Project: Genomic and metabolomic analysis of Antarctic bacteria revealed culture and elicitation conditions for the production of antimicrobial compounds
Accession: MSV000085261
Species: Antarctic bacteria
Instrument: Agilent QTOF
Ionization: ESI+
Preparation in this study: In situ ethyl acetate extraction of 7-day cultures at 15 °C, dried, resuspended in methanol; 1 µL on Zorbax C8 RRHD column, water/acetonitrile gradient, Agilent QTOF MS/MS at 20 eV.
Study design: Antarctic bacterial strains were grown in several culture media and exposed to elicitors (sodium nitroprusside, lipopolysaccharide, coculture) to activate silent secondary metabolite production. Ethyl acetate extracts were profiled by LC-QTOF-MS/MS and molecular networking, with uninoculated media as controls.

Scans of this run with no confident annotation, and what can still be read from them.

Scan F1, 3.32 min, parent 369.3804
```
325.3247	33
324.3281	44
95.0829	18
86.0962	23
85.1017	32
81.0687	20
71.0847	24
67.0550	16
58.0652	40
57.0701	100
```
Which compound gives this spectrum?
[M+H]+ of C23H48N2O; probably Stearamidopropyl dimethylamine, CCCCCCCCCCCCCCCCCC(=O)NCCCN(C)C or a near isomer. Class: Fatty Acyls. A better scan would help confirm this.
Possible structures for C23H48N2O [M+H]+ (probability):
  0.74 Stearamidopropyl dimethylamine, CCCCCCCCCCCCCCCCCC(=O)NCCCN(C)C
  0.26 other
Peaks:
  324.3281 C21H42NO+ loss of C2H7N
  86.0962 C5H12N+
  85.1017 C6H13+
  81.0687 C6H9+
  71.0847 C5H11+
  67.0550 C5H7+
  58.0652 C3H8N+
  57.0701 C4H9+

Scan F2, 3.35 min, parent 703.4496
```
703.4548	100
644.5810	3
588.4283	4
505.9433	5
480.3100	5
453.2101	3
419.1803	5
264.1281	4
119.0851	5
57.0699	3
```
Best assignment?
Ion C42H64NaO7+, likely [M+Na]+ of C42H64O7; structure open. A better scan would help confirm this.
Possible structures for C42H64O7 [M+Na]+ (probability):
  0.35 CCCCCCCCCCCCCCCCCC(=O)OCC(O)C1OC(c2ccc(C)c(C)c2)OC2COC(c3ccc(C)c(C)c3)OC21
  0.65 other
Peaks:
  703.4548 C42H64NaO7+ precursor
  419.1803 C24H28NaO5+
  119.0851 C9H11+
  57.0699 C4H9+

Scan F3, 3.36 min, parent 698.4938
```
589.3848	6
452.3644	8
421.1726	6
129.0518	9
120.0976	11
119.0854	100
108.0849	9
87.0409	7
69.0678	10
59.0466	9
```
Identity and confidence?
Best ion formula, uncertain: C42H68NO7+. A better scan would help confirm this.
Possible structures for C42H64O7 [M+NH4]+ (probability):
  0.21 CCCCCCCCCCCCCCCCCC(=O)OCC(O)C1OC(c2ccc(C)c(C)c2)OC2COC(c3ccc(C)c(C)c3)OC21
  0.79 other
Peaks:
  119.0854 C9H11+

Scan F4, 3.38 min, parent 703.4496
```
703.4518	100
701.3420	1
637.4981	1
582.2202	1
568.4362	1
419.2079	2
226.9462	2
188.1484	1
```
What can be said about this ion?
Best ion formula, uncertain: C42H64NaO7+. A better scan would help confirm this.

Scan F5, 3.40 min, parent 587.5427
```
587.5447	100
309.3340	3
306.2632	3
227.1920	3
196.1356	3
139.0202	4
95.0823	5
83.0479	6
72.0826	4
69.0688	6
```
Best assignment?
Composition C36H72N2NaO2+; not identified further. Another ion of the same compound would help confirm this.

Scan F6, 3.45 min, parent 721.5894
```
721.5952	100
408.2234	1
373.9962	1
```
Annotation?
Best ion formula, uncertain: C51H77O2+. A better scan would help confirm this.

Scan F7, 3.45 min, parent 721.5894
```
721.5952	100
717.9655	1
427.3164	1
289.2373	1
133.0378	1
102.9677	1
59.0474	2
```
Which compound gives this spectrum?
Best ion formula, uncertain: C51H77O2+. A better scan would help confirm this.

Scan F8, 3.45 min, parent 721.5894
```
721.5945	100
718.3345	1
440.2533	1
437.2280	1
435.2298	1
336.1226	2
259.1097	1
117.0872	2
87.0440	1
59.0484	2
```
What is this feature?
Best ion formula, uncertain: C51H77O2+. A better scan would help confirm this.
